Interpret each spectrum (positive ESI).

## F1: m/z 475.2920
70.0651[100] = C4H8N+
72.0808[16] = C4H10N+
84.0806[36] = C5H10N+
86.0963[60] = C5H12N+
104.0527[6]
120.0806[29] = C8H10N+
130.0863[11] = C6H12NO2+
147.1127[7] = C6H15N2O2+
169.1329[5] = C9H17N2O+
183.1489[8] = C10H19N2O+
203.1215[5]
215.1388[26] = C10H19N2O3+
217.1360[8]
229.1540[7] = C11H21N2O3+
245.1311[6] = C19H17+
263.1389[14] = C14H19N2O3+
293.2098[9] = C18H29O3+ (loss of C7H10N4O2)
311.2213[6]
Assignment: Likely formula C25H38N4O5 ([M+H]+, ion C25H39N4O5+). Likely class: Polypeptides. This scan alone may not settle the call. Observed at 275 s.
Candidates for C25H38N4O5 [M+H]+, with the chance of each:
CCC(C)C(NC(=O)C1CCCN1C(=O)C(N)Cc1ccccc1)C(=O)NC(C(=O)O)C(C)C: 6%
CC(C)CC(NC(=O)C1CCCN1C(=O)C(N)Cc1ccccc1)C(=O)NC(C(=O)O)C(C)C (in silico): 6%
other: 88%

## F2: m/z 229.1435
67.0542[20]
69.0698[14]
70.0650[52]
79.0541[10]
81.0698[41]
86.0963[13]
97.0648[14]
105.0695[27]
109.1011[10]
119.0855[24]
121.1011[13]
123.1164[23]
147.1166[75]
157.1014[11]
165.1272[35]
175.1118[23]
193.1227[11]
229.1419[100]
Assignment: Losses from the precursor: 2 H2O to 193.1227, 3 H2O to 175.1118, CH2O2 + H2O to 165.1272. Small ions: 165.1272 C11H17O+, 123.1164 C9H15+, 121.1011 C9H13+, 109.1011 C8H13+, 97.0648 C6H9O+, 86.0963 C5H12N+, 81.0698 C6H9+, 79.0541 C6H7+, 70.0650 C4H8N+, 69.0698 C5H9+, 67.0542 C5H7+. Often a marker: 86.0963 (leucine or isoleucine immonium), 70.0650 (proline immonium); isomers are possible. No formula scored well. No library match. Observed at 278 s.

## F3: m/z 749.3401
70.0651[21] = C4H8N+
72.0808[22] = C4H10N+
84.0807[7] = C5H10N+
86.0964[25] = C5H12N+
120.0807[11] = C8H10N+
129.1021[33] = C6H13N2O+
130.0649[21] = C9H8N+
132.0806[23] = C9H10N+
157.0969[20] = C7H13N2O2+
159.0915[100] = C10H11N2+
170.0597[14]
228.1335[12] = C10H18N3O3+
258.1216[8]
336.1367[15]
373.1657[8]
386.2174[14]
414.2111[17] = C13H32N7O6S+
600.2898[10]
Assignment: [M+H]+ of C37H48N8O7S; a weak lead is CSCCC(NC(=O)C(Cc1c[nH]c2ccccc12)NC(=O)C(Cc1c[nH]c2ccccc12)NC(=O)C(C)NC(=O)C(NC(=O)CN)C(C)C)C(=O)O or something close to it. Likely class: Polypeptides. Observed at 288 s.
Candidates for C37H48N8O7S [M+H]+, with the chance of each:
CSCCC(NC(=O)C(Cc1c[nH]c2ccccc12)NC(=O)C(Cc1c[nH]c2ccccc12)NC(=O)C(C)NC(=O)C(NC(=O)CN)C(C)C)C(=O)O: 25%
other: 75%

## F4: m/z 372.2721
55.0545[35] = C4H7+
67.0542[20] = C5H7+
71.0854[18] = C5H11+
74.0235[24] = C2H4NO2+
79.0540[19] = C6H7+
81.0696[20] = C6H9+
83.0851[25] = C6H11+
86.0963[100] = C5H12N+
93.0697[16] = C7H9+
95.0855[15] = C7H11+
97.1010[31] = C7H13+
99.0803[22] = C6H11O+
107.0853[15] = C8H11+
125.0959[31] = C8H13O+
189.1118[55] = C9H17O4+ (loss of C11H21NO)
199.1800[22]
277.2148[18] = C18H29O2+ (loss of C2H9NO3)
294.2425[63] = C18H32NO2+ (loss of C2H6O3)
Assignment: Likely formula C20H37NO5 ([M+H]+, ion C20H38NO5+). Observed at 299 s.

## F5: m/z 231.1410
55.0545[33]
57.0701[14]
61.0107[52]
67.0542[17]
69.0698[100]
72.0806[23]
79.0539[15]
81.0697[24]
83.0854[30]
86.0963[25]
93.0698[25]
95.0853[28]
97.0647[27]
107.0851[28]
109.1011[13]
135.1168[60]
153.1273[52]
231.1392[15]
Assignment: Small ions: 153.1273 C10H17O+, 109.1011 C8H13+, 97.0647 C6H9O+, 95.0853 C7H11+, 83.0854 C6H11+, 81.0697 C6H9+, 72.0806 C4H10N+, 69.0698 C5H9+, 67.0542 C5H7+, 57.0701 C4H9+, 55.0545 C4H7+. No formula scored well. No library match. Observed at 304 s.

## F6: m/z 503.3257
56.0496[8] = C3H6N+
61.0107[11] = C2H5S+
69.0698[8] = C5H9+
71.0854[7] = C5H11+
79.0539[4]
84.0806[6] = C5H10N+
86.0962[100] = C5H12N+
104.0528[21] = C4H10NS+
124.1114[6] = C8H14N+
146.1176[19] = C7H16NO2+
172.1154[32] = C9H18NS+
199.1803[4]
217.1364[42] = C10H21N2OS+
245.1318[38]
259.2008[36] = C13H27N2O3+
293.2106[4]
358.2141[8] = C17H32N3O3S+ (loss of C7H15NO2)
503.3329[5]
Assignment: Tentative composition C24H47N4O5S+. Observed at 309 s.

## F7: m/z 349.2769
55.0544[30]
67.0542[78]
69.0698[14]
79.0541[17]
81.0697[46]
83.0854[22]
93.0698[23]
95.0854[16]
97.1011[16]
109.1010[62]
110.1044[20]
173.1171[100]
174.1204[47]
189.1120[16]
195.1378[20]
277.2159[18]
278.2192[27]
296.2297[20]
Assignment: Small ions: 109.1010 C8H13+, 97.1011 C7H13+, 95.0854 C7H11+, 93.0698 C7H9+, 83.0854 C6H11+, 81.0697 C6H9+, 79.0541 C6H7+, 69.0698 C5H9+, 67.0542 C5H7+, 55.0544 C4H7+. No formula scored well. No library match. Observed at 324 s.

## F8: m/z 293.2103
55.0544[41] = C4H7+
67.0542[70] = C5H7+
69.0698[35] = C5H9+
71.0855[60] = C5H11+
79.0541[37] = C6H7+
81.0698[54] = C6H9+
83.0854[27] = C6H11+
93.0698[50] = C7H9+
95.0854[43] = C7H11+ (loss of C11H18O3)
99.0803[55] = C6H11O+ (loss of C12H18O2)
105.0697[27] = C8H9+ (loss of C10H20O3)
107.0855[28] = C8H11+ (loss of C10H18O3)
109.1012[21] = C8H13+ (loss of C10H16O3)
121.1010[21] = C9H13+ (loss of C9H16O3)
135.1169[24] = C10H15+ (loss of C8H14O3)
151.1116[44] = C10H15O+ (loss of C8H14O2)
179.1430[20] = C12H19O+ (loss of C6H10O2)
277.2158[100]
Assignment: Composition C18H29O3+; not identified further. Observed at 368 s.

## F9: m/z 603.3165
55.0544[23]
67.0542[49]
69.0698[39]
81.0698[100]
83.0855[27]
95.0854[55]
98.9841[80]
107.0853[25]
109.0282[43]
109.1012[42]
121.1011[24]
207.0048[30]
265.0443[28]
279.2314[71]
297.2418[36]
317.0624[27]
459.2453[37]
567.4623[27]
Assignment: Small ions: 121.1011 C9H13+, 109.1012 C8H13+, 109.0282 C6H5O2+, 107.0853 C8H11+, 95.0854 C7H11+, 83.0855 C6H11+, 81.0698 C6H9+, 69.0698 C5H9+, 67.0542 C5H7+, 55.0544 C4H7+. Formula candidates: C30H49N2NaO7P+ (96% of fragment height). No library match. Observed at 485 s.

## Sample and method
Source: Mus musculus
Acquired on: Q Exactive
Preparation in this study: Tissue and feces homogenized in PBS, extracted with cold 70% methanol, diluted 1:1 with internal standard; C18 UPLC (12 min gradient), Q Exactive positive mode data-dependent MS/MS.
Extract: 70% methanol
Material: feces
Genotype: heterozygous Baat knockout
Dataset: BAAT knockout mouse metabolome
Keywords: Mouse, bile acid, BAAT
